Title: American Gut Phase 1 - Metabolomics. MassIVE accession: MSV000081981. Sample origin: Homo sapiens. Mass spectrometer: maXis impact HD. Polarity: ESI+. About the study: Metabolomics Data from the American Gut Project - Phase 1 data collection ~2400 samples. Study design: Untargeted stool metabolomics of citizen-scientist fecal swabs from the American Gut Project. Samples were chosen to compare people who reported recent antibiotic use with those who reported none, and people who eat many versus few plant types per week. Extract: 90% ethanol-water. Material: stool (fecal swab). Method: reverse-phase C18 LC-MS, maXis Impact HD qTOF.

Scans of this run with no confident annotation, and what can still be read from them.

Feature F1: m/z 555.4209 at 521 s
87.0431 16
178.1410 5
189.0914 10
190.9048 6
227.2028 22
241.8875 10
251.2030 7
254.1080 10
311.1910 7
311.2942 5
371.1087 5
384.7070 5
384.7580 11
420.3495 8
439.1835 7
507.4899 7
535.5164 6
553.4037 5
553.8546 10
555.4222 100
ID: Tentative composition C30H60NaO7+. This scan alone may not settle the call.

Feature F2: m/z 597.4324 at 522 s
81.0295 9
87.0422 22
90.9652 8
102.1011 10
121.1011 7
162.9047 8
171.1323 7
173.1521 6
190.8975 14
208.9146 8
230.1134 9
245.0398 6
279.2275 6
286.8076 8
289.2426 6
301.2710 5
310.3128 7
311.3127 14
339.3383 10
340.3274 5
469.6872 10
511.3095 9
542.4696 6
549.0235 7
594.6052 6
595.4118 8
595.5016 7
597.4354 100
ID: Tentative composition C32H62NaO8+. Another ion of the same compound would help confirm this.

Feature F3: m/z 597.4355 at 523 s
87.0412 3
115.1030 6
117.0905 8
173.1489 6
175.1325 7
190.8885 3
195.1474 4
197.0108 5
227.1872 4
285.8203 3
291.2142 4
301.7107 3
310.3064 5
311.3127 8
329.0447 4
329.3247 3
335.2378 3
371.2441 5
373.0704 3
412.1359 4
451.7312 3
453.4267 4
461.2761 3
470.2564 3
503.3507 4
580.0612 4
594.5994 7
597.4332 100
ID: Tentative composition C32H62NaO8+. Another ion of the same compound would help confirm this.

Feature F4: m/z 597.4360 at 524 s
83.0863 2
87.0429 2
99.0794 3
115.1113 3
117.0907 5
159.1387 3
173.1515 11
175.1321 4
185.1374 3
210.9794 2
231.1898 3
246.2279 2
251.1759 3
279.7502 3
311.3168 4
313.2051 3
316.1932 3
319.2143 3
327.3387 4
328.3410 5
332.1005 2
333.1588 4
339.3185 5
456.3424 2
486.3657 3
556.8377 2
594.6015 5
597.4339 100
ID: Tentative composition C32H62NaO8+. Another ion of the same compound would help confirm this.

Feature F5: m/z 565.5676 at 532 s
85.0974 5
140.9605 5
151.1457 4
175.1292 4
240.1215 5
248.9736 4
281.2908 15
282.2785 100 C18H36NO+
283.2833 18
284.2848 7
287.0123 4
291.1987 10
299.3073 26
300.3061 6
309.3198 7
310.3097 81 C20H40NO+
311.3097 21
313.6798 4
327.3354 7 C20H43N2O+
328.3459 4
353.8054 7
405.2783 4
516.3196 5
562.3338 6
562.9356 6
563.2938 5
563.3490 8
565.5657 84 C36H73N2O2+ (precursor)
ID: Tentatively N-[2-(hexadecanoylamino)ethyl]octadecanamide, CCCCCCCCCCCCCCCCCC(=O)NCCNC(=O)CCCCCCCCCCCCCCC or a related isomer (C36H72N2O2, [M+H]+). This scan alone may not settle the call. Estimated probability 0.65.
Candidates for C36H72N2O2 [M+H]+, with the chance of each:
- 0.65 N-[2-(hexadecanoylamino)ethyl]octadecanamide, CCCCCCCCCCCCCCCCCC(=O)NCCNC(=O)CCCCCCCCCCCCCCC
- 0.35 other

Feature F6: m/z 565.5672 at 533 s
87.0426 3
117.0844 3
147.9188 4
175.0241 3
175.1321 7
226.0287 3
229.0196 3
267.0518 3
281.2919 21
282.2787 65 C18H36NO+
283.2809 12
284.2937 3 C18H38NO+
285.2906 3 C17H37N2O+
299.2155 4
299.3039 17 C18H39N2O+
300.3089 3
309.3245 19 C20H41N2+
310.3091 59 C20H40NO+
311.3070 25 C19H39N2O+
327.3368 18 C20H43N2O+
328.3100 3
328.3517 3
348.1729 3
491.9810 3
550.8442 3
562.3628 4
563.3371 6
565.5644 100 C36H73N2O2+ (precursor)
ID: Likely formula C36H72N2O2 ([M+H]+, ion C36H73N2O2+). Estimated probability 0.75.
Candidates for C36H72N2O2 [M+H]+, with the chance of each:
- 0.38 N-[2-(hexadecanoylamino)ethyl]octadecanamide, CCCCCCCCCCCCCCCCCC(=O)NCCNC(=O)CCCCCCCCCCCCCCC
- 0.16 N-[4-(hexadecanoylamino)butyl]hexadecanamide, CCCCCCCCCCCCCCCC(=O)NCCCCNC(=O)CCCCCCCCCCCCCCC
- 0.03 2-[1-(octadecanoylamino)ethyl]hexadecanamide, CCCCCCCCCCCCCCCCCC(=O)NC(C)C(CCCCCCCCCCCCCC)C(N)=O
- 0.43 other

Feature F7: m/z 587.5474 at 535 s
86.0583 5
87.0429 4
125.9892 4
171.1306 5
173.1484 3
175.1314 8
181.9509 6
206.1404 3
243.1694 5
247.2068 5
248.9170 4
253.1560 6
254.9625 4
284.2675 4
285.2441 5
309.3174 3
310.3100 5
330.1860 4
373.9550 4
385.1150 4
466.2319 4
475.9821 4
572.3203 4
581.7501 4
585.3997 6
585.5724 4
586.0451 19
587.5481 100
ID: Tentative composition C36H72N2NaO2+. Another ion of the same compound would help confirm this.

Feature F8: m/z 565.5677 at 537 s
281.2958 15 C18H37N2+
282.2782 100 C18H36NO+
283.2814 20
299.3052 18 C18H39N2O+
309.3264 13 C20H41N2+
310.3093 76 C20H40NO+
311.3151 24
327.3368 13 C20H43N2O+
328.3402 3
565.5685 100 C36H73N2O2+ (precursor)
ID: Likely N-[2-(hexadecanoylamino)ethyl]octadecanamide, CCCCCCCCCCCCCCCCCC(=O)NCCNC(=O)CCCCCCCCCCCCCCC or a close isomer (C36H72N2O2, [M+H]+). Likely class: Fatty Acyls. Estimated probability 0.73.
Candidates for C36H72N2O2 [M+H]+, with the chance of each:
- 0.73 N-[2-(hexadecanoylamino)ethyl]octadecanamide, CCCCCCCCCCCCCCCCCC(=O)NCCNC(=O)CCCCCCCCCCCCCCC
- 0.27 other

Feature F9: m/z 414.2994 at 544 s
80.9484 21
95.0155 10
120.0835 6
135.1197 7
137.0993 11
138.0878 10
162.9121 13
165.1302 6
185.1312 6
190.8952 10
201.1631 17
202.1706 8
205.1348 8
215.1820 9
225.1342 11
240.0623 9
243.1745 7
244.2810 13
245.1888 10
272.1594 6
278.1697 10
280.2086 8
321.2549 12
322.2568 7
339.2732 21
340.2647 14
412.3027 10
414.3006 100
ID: Tentative composition C26H40NO3+.

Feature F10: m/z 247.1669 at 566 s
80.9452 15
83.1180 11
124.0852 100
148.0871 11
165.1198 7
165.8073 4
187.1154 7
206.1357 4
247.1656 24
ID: Tentative composition C12H19N6+. This scan alone may not settle the call. Much of the strong signal is not assigned to this ion.

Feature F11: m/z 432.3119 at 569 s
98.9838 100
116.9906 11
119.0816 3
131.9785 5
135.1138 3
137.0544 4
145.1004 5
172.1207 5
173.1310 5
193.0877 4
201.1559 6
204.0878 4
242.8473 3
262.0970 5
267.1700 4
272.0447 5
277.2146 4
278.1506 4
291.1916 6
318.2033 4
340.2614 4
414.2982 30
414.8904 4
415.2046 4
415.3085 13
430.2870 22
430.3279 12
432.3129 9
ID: Tentative composition C26H42NO4+. Much of the strong signal is not assigned to this ion.

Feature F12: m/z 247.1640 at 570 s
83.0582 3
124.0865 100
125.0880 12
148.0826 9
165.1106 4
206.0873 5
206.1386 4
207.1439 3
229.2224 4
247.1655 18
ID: Tentative composition C11H23N2O4+. This scan alone may not settle the call. Much of the strong signal is not assigned to this ion.

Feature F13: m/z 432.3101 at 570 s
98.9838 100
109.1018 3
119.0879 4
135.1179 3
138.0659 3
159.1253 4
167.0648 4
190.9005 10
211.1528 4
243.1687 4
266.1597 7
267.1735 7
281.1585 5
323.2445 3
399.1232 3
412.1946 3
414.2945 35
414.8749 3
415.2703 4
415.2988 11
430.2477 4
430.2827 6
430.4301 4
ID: Tentative composition C26H42NO4+. This scan alone may not settle the call. Much of the strong signal is not assigned to this ion.

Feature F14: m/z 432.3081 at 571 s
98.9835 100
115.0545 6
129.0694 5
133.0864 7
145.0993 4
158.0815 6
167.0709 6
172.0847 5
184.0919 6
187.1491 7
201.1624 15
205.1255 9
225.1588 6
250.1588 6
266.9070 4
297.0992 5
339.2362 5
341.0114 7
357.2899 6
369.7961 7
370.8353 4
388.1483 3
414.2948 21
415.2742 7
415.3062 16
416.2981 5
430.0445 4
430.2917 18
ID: Tentative composition C26H42NO4+. This scan alone may not settle the call. Much of the strong signal is not assigned to this ion.

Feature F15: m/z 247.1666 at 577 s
80.9461 10
83.0608 5 C4H7N2+
123.8635 5
124.0857 100 C6H10N3+
125.0864 7
126.0900 3
148.0874 19 C8H10N3+
189.1118 10
206.1351 5
247.1682 11 C12H19N6+ (precursor)
ID: Tentative composition C12H19N6+. Estimated probability 0.74.

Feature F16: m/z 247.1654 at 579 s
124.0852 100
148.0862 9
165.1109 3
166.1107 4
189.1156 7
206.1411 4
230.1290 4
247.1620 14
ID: Tentative composition C12H19N6+. This scan alone may not settle the call. Much of the strong signal is not assigned to this ion.

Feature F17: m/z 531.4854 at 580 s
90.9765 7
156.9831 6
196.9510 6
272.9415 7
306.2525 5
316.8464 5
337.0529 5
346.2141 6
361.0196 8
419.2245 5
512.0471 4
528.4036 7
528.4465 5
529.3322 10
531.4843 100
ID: Tentative composition C32H64N2NaO2+. Another ion of the same compound would help confirm this.

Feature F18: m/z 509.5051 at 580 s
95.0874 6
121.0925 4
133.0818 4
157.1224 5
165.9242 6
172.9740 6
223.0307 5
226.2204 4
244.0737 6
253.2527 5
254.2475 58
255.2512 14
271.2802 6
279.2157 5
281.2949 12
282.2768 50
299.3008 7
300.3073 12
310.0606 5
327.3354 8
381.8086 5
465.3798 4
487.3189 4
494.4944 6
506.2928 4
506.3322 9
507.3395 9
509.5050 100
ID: Tentative composition C32H65N2O2+. This scan alone may not settle the call.

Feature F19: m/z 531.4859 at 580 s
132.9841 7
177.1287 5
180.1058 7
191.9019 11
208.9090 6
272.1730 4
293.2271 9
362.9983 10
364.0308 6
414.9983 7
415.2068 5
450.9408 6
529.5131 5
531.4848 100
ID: The ion is C32H64N2NaO2+. Another ion of the same compound would help confirm this.
